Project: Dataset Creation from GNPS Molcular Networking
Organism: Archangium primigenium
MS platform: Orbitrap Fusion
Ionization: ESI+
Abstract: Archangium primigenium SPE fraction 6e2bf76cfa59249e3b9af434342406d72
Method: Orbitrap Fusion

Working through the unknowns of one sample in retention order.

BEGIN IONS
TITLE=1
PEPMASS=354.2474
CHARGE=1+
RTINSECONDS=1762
59.0490 42 C3H7O+
60.0442 16
87.0437 82 C4H7O2+
88.0389 10
89.0594 10 C4H9O2+
95.0852 9 C7H11+
106.0495 100
109.1009 8 C8H13+
117.0906 12 C6H13O2+
143.1061 9 C8H15O2+
END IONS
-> Ion formula probably C16H36NO7+. Confidence 0.80.

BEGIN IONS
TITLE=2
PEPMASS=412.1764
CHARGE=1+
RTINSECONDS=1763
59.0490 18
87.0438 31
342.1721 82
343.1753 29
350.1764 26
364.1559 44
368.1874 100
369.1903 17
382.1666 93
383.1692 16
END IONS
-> Ranked ion formulas (unconfirmed): C22H27N3O3P+ 0.11. Losses from the precursor: CH2O to 382.1666, CO2 to 368.1874. Fragments with one fitting formula: 87.0438 C4H7O2+, 59.0490 C3H7O+.

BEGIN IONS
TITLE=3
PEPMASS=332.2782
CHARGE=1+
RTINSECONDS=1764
57.0697 31 C4H9+
71.0853 26 C5H11+
73.0282 5 C3H5O2+
85.1009 19 C6H13+
87.0437 13 C4H7O2+
89.0594 35
133.0856 4
151.0961 10 C6H15O4+
227.2000 100 C14H27O2+
228.2036 10
END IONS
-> Ion formula probably C18H38NO4+. Confidence 0.55.

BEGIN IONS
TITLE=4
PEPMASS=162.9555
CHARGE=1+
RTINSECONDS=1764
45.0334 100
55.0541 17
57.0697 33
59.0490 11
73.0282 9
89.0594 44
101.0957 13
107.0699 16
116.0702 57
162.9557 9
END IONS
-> No confident match or formula.

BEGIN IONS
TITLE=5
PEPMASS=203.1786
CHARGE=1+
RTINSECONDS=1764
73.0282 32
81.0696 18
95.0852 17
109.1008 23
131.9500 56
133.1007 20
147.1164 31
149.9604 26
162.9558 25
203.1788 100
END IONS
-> The ion is C15H23+.

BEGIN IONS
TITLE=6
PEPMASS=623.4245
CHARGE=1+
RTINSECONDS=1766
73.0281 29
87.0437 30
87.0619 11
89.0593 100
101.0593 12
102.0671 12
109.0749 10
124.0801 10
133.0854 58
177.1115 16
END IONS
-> Fragments with one fitting formula: 101.0593 C5H9O2+, 89.0593 C4H9O2+, 87.0437 C4H7O2+, 73.0281 C3H5O2+. Often a marker: 89.0593 (polyethylene glycol unit); isomers are possible.

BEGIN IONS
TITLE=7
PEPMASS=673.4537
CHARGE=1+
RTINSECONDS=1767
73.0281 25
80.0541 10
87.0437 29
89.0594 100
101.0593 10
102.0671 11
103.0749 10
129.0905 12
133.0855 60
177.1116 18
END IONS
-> Fragments with one fitting formula: 129.0905 C7H13O2+, 103.0749 C5H11O2+, 101.0593 C5H9O2+, 89.0594 C4H9O2+, 87.0437 C4H7O2+, 73.0281 C3H5O2+. Often a marker: 89.0594 (polyethylene glycol unit); isomers are possible.

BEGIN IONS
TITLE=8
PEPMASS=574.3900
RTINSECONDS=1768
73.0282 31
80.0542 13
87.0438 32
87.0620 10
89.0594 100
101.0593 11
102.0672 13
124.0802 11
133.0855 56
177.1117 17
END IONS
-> Ranked ion formulas (unconfirmed): C28H57NNaO9+ 0.08. Fragments with one fitting formula: 101.0593 C5H9O2+, 89.0594 C4H9O2+, 87.0438 C4H7O2+, 73.0282 C3H5O2+. Often a marker: 89.0594 (polyethylene glycol unit); isomers are possible.
